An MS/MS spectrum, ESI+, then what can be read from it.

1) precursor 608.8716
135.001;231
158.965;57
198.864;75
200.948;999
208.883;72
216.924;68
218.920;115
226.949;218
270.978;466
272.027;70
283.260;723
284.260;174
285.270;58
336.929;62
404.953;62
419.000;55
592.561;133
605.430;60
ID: Reads as inorganic or metal-containing ion. (p = 0.80). Eluted at 615 s.

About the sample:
Source given for the study: animalia
Mass spectrometer: maXis
Preparation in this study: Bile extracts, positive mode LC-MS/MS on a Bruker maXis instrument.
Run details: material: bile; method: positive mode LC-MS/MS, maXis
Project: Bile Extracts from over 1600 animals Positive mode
Keywords: Bile Acids, Animals, Bile Salts
